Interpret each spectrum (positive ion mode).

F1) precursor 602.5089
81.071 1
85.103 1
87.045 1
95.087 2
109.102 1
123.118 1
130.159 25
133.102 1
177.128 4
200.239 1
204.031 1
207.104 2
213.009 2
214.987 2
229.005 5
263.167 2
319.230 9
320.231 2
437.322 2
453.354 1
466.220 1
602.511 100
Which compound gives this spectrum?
Small ions: 130.159 C8H20N+, 123.118 C9H15+, 109.102 C8H13+, 95.087 C7H11+, 87.045 C4H7O2+. Eluted at 6.6 min.

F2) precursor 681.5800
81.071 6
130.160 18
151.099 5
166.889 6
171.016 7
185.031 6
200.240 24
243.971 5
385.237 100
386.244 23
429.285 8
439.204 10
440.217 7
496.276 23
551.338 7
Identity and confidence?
Small ions: 130.160 C8H20N+, 81.071 C6H9+. Eluted at 6.7 min.

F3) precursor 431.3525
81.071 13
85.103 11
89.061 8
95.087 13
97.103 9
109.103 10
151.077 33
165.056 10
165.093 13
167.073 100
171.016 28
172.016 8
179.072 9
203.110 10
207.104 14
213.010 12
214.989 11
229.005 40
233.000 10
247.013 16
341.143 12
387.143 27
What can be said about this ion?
Tentative composition C28H47O3+. This scan alone may not settle the call. Some main peaks are unassigned, so the spectrum may be mixed. Eluted at 6.6 min.

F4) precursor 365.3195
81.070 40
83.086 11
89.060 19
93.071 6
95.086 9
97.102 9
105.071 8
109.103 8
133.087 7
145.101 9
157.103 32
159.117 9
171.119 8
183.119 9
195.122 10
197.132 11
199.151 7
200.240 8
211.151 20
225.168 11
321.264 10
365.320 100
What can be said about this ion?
Ion formula C27H41+; adduct and structure open. This scan alone may not settle the call. Eluted at 6.6 min.

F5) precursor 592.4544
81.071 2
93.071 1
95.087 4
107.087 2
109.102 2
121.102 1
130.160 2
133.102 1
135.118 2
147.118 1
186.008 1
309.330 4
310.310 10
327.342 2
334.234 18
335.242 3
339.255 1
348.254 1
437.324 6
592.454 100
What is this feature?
Small ions: 130.160 C8H20N+, 109.102 C8H13+, 107.087 C8H11+. Ranked ion formulas (unconfirmed): C35H62NO6+ (72% of fragment height). Eluted at 6.6 min.

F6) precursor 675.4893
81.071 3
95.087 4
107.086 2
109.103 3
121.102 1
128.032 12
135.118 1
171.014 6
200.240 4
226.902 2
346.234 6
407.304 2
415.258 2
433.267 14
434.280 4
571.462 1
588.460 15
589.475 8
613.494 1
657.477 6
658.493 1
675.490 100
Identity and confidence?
Small ions: 107.086 C8H11+. Eluted at 6.5 min.

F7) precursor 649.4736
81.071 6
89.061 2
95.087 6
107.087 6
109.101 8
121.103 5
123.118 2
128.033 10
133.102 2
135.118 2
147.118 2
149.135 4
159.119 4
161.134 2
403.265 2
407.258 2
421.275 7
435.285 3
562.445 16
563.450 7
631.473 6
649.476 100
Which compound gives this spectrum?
Small ions: 109.101 C8H13+, 89.061 C4H9O2+. Eluted at 6.5 min.

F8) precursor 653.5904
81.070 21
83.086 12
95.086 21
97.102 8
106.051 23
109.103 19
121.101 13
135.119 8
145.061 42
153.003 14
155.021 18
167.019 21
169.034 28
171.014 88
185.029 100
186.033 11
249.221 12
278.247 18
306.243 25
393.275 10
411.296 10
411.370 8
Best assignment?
Small ions: 145.061 C5H9N2O3+, 97.102 C7H13+, 95.086 C7H11+, 83.086 C6H11+, 81.070 C6H9+. Eluted at 6.5 min.

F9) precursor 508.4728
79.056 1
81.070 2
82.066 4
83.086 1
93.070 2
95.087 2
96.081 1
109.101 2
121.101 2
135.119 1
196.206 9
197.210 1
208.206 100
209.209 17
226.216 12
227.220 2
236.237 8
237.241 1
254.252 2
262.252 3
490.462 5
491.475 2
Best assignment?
A weak lead: Cer 32:2;O2, C32H61NO3, [M+H]+. (p = 0.58). Eluted at 6.5 min.

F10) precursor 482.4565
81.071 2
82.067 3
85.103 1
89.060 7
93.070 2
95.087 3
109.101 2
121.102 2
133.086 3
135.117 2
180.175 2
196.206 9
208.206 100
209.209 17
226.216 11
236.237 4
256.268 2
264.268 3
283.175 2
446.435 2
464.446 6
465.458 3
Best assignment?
A weak lead: Cer 30:1;O2, C30H59NO3, [M+H]+. (p = 0.68). Eluted at 6.5 min.

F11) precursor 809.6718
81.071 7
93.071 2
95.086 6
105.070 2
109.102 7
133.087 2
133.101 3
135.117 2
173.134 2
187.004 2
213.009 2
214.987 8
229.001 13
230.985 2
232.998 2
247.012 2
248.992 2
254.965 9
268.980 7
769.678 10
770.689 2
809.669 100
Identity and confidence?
Small ions: 109.102 C8H13+, 105.070 C8H9+, 95.086 C7H11+, 93.071 C7H9+, 81.071 C6H9+. Eluted at 6.5 min.

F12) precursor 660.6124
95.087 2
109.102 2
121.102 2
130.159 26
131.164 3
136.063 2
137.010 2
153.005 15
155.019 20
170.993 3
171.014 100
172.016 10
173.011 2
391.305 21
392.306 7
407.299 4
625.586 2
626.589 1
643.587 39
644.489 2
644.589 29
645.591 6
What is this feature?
Mass differences fit NH3 to 643.587. Small ions: 130.159 C8H20N+. Eluted at 6.5 min.

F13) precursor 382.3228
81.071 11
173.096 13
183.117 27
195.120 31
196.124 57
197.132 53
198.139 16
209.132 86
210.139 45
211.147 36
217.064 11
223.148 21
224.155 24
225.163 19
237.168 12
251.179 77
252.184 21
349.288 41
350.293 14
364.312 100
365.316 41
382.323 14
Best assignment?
Mass differences fit H2O to 364.312. Small ions: 81.071 C6H9+. Eluted at 6.5 min.

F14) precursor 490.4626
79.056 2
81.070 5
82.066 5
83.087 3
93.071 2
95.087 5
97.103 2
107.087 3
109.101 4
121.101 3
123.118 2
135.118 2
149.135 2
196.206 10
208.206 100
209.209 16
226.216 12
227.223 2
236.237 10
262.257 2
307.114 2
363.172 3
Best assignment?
A weak lead: Cer 32:2;O2, C32H61NO3, [M+H-H2O]+. (p = 0.63). Eluted at 6.5 min.

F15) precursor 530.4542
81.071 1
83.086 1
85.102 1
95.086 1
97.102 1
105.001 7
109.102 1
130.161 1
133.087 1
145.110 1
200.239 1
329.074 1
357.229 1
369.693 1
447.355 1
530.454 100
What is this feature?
Small ions: 109.102 C8H13+, 97.102 C7H13+, 85.102 C6H13+, 83.086 C6H11+, 81.071 C6H9+. Eluted at 6.7 min.

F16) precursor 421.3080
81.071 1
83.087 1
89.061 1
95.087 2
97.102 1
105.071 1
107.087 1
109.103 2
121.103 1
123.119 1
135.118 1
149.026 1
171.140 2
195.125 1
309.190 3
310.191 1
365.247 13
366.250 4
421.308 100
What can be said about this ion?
Mass differences fit C4H8 to 365.247. Small ions: 105.071 C8H9+, 89.061 C4H9O2+, 83.087 C6H11+. Eluted at 6.5 min.

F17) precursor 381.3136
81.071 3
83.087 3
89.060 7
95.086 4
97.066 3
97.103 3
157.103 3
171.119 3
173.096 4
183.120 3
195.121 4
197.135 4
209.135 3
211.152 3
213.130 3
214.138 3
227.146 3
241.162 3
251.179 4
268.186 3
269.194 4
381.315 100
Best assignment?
Small ions: 95.086 C7H11+, 89.060 C4H9O2+, 81.071 C6H9+. Commonly read as 89.060 (polyethylene glycol unit), though other structures fit. Eluted at 6.5 min.

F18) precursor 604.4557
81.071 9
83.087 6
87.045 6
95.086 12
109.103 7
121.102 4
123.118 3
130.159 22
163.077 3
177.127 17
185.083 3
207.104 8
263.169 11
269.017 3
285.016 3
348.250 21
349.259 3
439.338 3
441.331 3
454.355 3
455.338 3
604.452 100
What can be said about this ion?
Small ions: 130.159 C8H20N+, 123.118 C9H15+, 95.086 C7H11+, 87.045 C4H7O2+, 83.087 C6H11+. Eluted at 6.5 min.

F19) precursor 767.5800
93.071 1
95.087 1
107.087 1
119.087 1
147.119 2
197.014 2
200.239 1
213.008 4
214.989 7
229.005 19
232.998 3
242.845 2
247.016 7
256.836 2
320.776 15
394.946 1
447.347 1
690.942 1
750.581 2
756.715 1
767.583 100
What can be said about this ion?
Small ions: 119.087 C9H11+, 95.087 C7H11+, 93.071 C7H9+. Eluted at 6.6 min.

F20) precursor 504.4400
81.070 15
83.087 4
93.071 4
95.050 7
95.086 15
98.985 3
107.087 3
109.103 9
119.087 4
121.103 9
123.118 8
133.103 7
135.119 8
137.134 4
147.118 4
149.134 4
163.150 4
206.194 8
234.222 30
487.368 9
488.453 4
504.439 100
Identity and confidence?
A weak lead: Cer 30:1;O2, C30H59NO3, [M+Na]+. This ion alone may not settle the call. (p = 0.65). Eluted at 6.5 min.

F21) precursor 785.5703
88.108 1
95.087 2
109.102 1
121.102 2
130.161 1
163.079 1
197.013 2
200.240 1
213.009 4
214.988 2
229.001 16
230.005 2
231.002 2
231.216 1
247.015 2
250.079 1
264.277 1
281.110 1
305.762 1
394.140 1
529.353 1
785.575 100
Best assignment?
Small ions: 109.102 C8H13+, 95.087 C7H11+. Eluted at 6.7 min.

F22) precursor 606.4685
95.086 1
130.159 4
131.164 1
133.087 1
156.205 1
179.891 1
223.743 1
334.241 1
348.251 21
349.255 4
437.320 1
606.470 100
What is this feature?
Tentative composition C34H65NNaO6+. (p = 0.66). Eluted at 6.7 min.

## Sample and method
Source given for the study: Homo sapiens
Instrument: Q Exactive
Study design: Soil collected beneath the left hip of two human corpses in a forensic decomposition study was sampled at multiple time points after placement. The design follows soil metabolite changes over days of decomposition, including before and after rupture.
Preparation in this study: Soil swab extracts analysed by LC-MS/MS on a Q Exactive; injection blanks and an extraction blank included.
Setting: pine forest
Material: soil beneath corpse left hip
Time: 10 days since placement
Treatment: corpse decomposition
Health: post rupture
Project: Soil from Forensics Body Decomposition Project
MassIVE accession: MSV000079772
